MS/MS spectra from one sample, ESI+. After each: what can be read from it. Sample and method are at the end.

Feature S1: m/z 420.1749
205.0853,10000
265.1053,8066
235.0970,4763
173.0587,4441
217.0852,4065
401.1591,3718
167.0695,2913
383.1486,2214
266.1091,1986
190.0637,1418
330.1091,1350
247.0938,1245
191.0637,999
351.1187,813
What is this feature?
Likely syringaresinol, COc1cc(C2OCC3C(c4cc(OC)c(O)c(OC)c4)OCC23)cc(OC)c1O (C22H26O8, [M+H]+). Likely class: Furanoid lignans. The selected precursor is its M+1 isotope peak. (p = 0.72). Observed at 217 s.

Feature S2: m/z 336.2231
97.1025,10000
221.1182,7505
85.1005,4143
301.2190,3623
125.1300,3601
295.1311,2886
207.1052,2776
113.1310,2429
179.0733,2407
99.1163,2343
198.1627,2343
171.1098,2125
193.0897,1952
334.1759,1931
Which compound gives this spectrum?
Small ions: 113.1310 C8H17+, 99.1163 C7H15+, 85.1005 C6H13+. Observed at 285 s.

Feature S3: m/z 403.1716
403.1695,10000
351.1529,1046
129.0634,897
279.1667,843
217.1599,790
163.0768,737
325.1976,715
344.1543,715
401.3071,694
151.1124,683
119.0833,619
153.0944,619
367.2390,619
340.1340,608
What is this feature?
Tentative composition C20H28NaO7+. Observed at 302 s.

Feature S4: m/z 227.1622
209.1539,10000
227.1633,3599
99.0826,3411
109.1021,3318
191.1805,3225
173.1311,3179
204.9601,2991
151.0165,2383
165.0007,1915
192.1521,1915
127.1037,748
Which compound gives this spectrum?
Losses from the precursor: 3 H2O to 173.1311. Observed at 336 s.

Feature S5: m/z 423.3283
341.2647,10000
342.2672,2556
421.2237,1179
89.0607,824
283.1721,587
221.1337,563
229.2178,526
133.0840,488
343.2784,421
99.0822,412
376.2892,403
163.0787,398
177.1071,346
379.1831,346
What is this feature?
Tentative composition C22H47O7+. This scan alone may not settle the call. Much of the strong signal is not assigned to this ion. Observed at 353 s.

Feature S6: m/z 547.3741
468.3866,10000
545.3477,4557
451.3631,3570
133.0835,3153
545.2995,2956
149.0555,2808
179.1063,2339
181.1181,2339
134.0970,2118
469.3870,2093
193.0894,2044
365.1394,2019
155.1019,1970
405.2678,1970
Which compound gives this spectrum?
Small ions: 134.0970 C9H12N+. Observed at 365 s.

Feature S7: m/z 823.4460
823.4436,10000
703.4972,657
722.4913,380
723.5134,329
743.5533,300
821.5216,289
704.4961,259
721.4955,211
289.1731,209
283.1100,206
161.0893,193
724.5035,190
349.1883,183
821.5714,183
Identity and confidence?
No annotation. Observed at 427 s.

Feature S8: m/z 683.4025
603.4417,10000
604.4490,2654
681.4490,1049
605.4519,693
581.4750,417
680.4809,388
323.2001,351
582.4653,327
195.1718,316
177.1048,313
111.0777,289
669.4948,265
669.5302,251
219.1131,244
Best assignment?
Likely formula C31H64O12S ([M+Na]+, ion C31H64NaO12S+). This scan alone may not settle the call. (p = 0.82). Observed at 457 s.
Candidates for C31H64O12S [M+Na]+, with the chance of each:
CCCCCCCCCCCCCCCOCCOCCOCCOCCOCCOCCOCCOCCOS(=O)(=O)O (in silico), p=0.15
none of these, p=0.85
Peak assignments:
603.4417 = C31H64NaO9+ (SO3 lost)

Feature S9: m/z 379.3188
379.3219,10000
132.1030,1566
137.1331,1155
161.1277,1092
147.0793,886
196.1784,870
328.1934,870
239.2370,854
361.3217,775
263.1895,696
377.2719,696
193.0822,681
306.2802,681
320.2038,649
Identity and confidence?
Tentative composition C24H43O3+. This ion alone may not settle the call. Observed at 486 s.

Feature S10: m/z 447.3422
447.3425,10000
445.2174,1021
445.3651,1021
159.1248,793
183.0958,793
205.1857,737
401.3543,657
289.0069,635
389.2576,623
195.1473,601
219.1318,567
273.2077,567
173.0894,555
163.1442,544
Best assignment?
Tentative composition C26H48NaO4+. This ion alone may not settle the call. Observed at 513 s.

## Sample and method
Organism or sample type: Homo sapiens
Acquired on: maXis
Preparation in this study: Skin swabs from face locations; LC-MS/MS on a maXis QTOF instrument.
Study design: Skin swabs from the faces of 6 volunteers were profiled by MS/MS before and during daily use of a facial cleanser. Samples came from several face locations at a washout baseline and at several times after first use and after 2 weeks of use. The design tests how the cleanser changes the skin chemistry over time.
Sample metadata: material: facial skin swab; treatment: Colgate facial cleanser; time: day 1, 0 hours after first use
Dataset: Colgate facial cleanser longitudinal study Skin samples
Keywords: Facial cleanser, skin, temporal
